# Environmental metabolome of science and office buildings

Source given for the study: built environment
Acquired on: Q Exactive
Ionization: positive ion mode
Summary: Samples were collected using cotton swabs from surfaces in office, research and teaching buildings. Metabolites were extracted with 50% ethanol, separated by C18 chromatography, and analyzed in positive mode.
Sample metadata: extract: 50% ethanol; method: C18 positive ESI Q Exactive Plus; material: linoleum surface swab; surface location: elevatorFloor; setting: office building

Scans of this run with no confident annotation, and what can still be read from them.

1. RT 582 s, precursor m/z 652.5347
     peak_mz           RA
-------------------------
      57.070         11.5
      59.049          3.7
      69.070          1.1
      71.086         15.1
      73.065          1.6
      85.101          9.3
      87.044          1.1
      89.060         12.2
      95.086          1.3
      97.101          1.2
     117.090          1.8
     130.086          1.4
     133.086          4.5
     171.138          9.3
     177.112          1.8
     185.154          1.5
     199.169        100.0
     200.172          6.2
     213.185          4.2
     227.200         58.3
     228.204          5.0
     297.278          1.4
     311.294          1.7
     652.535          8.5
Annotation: Small ions: 171.138 C10H19O2+, 89.060 C4H9O2+, 85.101 C6H13+, 71.086 C5H11+, 57.070 C4H9+. Ranked ion formulas (unconfirmed): C35H74NO9+ (91% of fragment height).

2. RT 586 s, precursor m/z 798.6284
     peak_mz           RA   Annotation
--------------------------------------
      57.070          8.9      C4H9+
      59.049          2.9
      71.086         10.2     C5H11+
      73.065          2.3
      81.070          1.0
      83.085          1.5
      85.101          8.4     C6H13+
      87.044          1.6
      89.060         12.0
      95.085          1.7
      99.117          1.1
     117.091          2.3
     130.086          1.1
     133.086          3.5
     171.138          1.4
     177.112          1.4
     199.169          3.0
     213.185         10.9  C13H25O2+
     227.200        100.0  C14H27O2+
     228.204          8.7
     229.216          1.5
     271.227          1.2
     798.633          5.5 C42H88NO12+ (precursor)
Annotation: Best ion formula, uncertain: C42H88NO12+.

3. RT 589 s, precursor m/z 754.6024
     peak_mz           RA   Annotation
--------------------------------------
      57.070          8.4      C4H9+
      59.049          2.1
      71.086          9.1     C5H11+
      73.065          1.7
      85.101          7.8     C6H13+
      87.044          1.5
      89.060         10.9
      95.085          1.2
     109.101          1.0
     117.091          2.0
     133.086          3.1
     171.138          2.1
     177.112          1.6
     199.169          3.7
     213.185         11.4  C13H25O2+
     227.200        100.0  C14H27O2+
     228.204          7.6
     229.215          1.4
     271.226          1.3
     273.242          1.1
     754.603          6.2 C40H84NO11+ (precursor)
Annotation: Likely formula C40H80O11 ([M+NH4]+, ion C40H84NO11+). A better scan would help confirm this.

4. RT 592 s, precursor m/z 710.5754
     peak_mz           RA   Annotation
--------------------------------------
      57.034          1.3
      57.070         10.5      C4H9+
      59.049          7.7     C3H7O+
      70.013          1.3
      71.086         11.5     C5H11+
      73.065          2.4
      85.101          7.8     C6H13+
      87.044          2.0
      89.060          9.9
     117.091          2.4
     133.086          3.4
     171.138          7.3  C10H19O2+
     177.112          1.6
     199.169          5.8  C12H23O2+
     213.185         12.2  C13H25O2+
     227.200        100.0  C14H27O2+
     228.203          7.0
     710.577          7.2 C38H80NO10+ (precursor)
Annotation: Likely formula C38H76O10 ([M+NH4]+, ion C38H80NO10+). A better scan would help confirm this.

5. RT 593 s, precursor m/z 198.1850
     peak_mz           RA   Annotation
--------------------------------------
      57.070          3.2
      66.034          5.1 C4H4N+ loss of C8H20O
      69.070          2.3
      70.065          5.2 C4H8N+ loss of C8H16O
      74.096         43.2 C4H12N+ loss of C8H12O
      81.070          4.2 C6H9+ loss of C6H15NO
      83.085          6.1 C6H11+ loss of C6H13NO
      85.065          2.5
      85.076          6.6
      86.060          2.2
      86.097          2.6
      87.055          2.0
      91.054         23.5 C7H7+ loss of C5H17NO
      92.058          3.1
      95.086          2.1
      97.065          2.6
      97.101          2.1
     100.076         16.0 C5H10NO+ loss of C7H14
     102.091          7.8 C5H12NO+ loss of C7H12
     107.086          2.1
     109.040          2.1
     110.071          4.6
     111.092          1.9
     117.960          2.3
     118.040          8.0
     121.101          2.1
     136.050          8.4
     153.113          9.9
     158.154        100.0 C9H20NO+ loss of C3H4
     158.986          3.3
     159.066         21.2
     159.158          3.8
     160.074         10.6
     163.148          3.4
     181.159          2.1
     198.185          6.0 C12H24NO+ (precursor)
Annotation: Likely formula C12H23NO ([M+H]+, ion C12H24NO+).

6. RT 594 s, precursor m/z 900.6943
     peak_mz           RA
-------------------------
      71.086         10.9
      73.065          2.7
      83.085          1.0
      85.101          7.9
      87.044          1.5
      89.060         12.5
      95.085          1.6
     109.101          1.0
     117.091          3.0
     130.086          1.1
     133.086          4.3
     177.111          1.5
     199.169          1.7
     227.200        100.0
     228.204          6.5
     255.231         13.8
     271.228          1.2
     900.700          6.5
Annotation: Small ions: 89.060 C4H9O2+, 85.101 C6H13+, 71.086 C5H11+.

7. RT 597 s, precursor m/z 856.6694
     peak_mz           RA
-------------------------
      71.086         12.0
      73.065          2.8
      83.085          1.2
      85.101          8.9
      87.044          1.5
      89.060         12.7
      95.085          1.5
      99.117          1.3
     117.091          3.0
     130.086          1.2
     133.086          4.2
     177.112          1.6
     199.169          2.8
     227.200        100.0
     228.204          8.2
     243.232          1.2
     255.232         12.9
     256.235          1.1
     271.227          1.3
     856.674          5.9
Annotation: Small ions: 89.060 C4H9O2+, 85.101 C6H13+, 71.086 C5H11+.

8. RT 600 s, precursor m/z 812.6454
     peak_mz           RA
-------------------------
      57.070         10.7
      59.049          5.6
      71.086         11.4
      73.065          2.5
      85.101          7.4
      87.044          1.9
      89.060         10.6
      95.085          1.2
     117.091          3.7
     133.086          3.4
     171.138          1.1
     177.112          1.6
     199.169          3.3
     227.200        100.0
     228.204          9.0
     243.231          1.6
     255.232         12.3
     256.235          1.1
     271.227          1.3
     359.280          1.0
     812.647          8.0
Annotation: Small ions: 89.060 C4H9O2+, 85.101 C6H13+, 71.086 C5H11+, 59.049 C3H7O+, 57.070 C4H9+.

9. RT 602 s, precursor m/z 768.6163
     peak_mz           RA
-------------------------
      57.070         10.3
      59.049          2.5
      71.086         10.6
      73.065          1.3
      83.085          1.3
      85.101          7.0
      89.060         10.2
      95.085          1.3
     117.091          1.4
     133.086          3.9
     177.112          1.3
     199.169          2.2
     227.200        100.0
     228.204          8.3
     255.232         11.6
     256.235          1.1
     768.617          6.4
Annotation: Small ions: 89.060 C4H9O2+, 85.101 C6H13+, 71.086 C5H11+, 57.070 C4H9+.

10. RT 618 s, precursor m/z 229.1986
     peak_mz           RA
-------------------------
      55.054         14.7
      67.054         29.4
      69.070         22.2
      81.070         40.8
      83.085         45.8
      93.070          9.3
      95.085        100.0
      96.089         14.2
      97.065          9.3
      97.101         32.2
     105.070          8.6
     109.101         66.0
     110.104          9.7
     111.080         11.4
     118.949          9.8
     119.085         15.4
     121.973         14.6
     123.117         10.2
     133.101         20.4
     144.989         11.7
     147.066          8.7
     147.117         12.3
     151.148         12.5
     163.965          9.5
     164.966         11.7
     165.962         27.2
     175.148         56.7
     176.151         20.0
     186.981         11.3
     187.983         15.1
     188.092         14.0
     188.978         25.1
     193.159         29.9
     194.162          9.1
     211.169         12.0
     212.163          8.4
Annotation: Best ion formula, uncertain: C13H26NO2+. The selected precursor is its M+1 isotope peak.

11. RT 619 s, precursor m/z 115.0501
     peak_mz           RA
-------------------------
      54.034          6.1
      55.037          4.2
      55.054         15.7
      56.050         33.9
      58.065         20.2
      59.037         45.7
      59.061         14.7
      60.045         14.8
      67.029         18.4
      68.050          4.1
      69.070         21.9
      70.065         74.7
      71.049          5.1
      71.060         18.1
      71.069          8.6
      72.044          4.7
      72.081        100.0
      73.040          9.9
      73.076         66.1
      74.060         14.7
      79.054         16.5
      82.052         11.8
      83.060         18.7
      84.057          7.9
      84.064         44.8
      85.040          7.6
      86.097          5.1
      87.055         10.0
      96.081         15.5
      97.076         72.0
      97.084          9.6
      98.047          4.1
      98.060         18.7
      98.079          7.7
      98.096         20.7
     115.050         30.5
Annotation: Best ion formula, uncertain: C4H7N2O2+. The call may need more than this one scan.

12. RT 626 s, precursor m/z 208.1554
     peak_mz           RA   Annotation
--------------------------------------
      56.050         23.9 C3H6N+ loss of C7H12N4
      59.049         24.5
      59.061         20.1 C2H7N2+ loss of C8H11N3
      70.065         20.9 C4H8N+ loss of C6H10N4
      73.065        100.0
      81.070         23.2 C6H9+ loss of C4H9N5
      83.060         27.7 C4H7N2+ loss of C6H11N3
      85.076         22.4 C4H9N2+ loss of C6H9N3
      95.086         28.0 C7H11+ loss of C3H7N5
      97.076         37.0 C5H9N2+ loss of C5H9N3
      98.071         20.4 C4H8N3+ loss of C6H10N2
     107.086         19.8
     109.076         19.0 C6H9N2+ loss of C4H9N3
     110.071         27.3 C5H8N3+ loss of C5H10N2
     111.092         41.4 C6H11N2+ loss of C4H7N3
     112.087         29.7 C5H10N3+ loss of C5H8N2
     117.960         32.0
     122.071         28.8 C6H8N3+ loss of C4H10N2
     123.091         24.7 C7H11N2+ loss of C3H7N3
     124.087         51.6 C6H10N3+ loss of C4H8N2
     125.082         42.6 C5H9N4+ loss of C5H9N
     136.087         20.2 C7H10N3+ loss of C3H8N2
     138.102         21.1 C7H12N3+ loss of C3H6N2
     148.087         27.6 C8H10N3+ loss of C2H8N2
     150.102         55.2 C8H12N3+ loss of C2H6N2
     163.098         38.7 C8H11N4+ loss of C2H7N
     164.118         19.7 C9H14N3+ loss of CH4N2
     165.113         67.8 C8H13N4+ loss of C2H5N
     166.097         19.3
     166.109         34.3 C7H12N5+ loss of C3H6
     167.093         26.2
     167.129         23.9 C8H15N4+ loss of C2H3N
     173.133         23.5
     177.054         24.9
     191.129         32.2 C10H15N4+ loss of NH3
     208.155         66.3 C10H18N5+ (precursor)
Annotation: Ion formula C10H18N5+; adduct and structure open. Another ion of the same compound would help confirm this.

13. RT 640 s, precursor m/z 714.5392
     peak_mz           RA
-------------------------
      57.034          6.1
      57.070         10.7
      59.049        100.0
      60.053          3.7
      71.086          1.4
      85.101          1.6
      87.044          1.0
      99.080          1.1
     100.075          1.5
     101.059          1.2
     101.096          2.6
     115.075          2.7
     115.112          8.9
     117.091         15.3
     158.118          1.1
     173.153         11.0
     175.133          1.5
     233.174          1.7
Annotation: Small ions: 173.153 C10H21O2+, 117.091 C6H13O2+, 115.112 C7H15O+, 59.049 C3H7O+, 57.070 C4H9+, 57.034 C3H5O+. Ranked ion formulas (unconfirmed): C38H78NNaO7P+ (95% of fragment height).

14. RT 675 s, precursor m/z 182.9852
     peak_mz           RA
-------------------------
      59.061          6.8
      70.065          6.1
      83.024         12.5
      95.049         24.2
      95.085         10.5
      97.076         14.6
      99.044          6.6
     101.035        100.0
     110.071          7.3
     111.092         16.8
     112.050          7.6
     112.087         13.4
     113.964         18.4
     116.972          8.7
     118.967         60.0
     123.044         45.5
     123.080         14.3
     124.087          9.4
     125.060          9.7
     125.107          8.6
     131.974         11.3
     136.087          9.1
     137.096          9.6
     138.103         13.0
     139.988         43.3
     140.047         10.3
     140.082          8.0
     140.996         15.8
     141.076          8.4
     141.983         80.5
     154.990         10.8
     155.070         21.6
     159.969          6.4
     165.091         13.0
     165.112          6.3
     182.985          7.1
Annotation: Precursor loses CO to 154.990.

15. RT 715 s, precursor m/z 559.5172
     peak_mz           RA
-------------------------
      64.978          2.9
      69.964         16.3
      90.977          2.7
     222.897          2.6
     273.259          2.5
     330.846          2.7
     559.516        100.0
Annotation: Reads as inorganic or metal-containing ion.

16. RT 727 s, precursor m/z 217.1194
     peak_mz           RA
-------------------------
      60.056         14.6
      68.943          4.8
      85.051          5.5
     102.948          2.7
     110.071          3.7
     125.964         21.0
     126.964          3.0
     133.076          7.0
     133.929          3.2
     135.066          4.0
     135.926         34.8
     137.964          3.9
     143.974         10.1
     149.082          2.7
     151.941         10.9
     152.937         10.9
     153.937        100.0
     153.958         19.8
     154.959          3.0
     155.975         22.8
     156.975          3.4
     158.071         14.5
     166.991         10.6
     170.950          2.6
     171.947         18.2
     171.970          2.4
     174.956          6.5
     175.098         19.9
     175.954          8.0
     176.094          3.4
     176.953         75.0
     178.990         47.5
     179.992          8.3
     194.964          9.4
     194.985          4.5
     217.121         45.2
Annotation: Best ion formula, uncertain: C10H13N6+. A better scan would help confirm this. Much of the strong signal is not assigned to this ion.
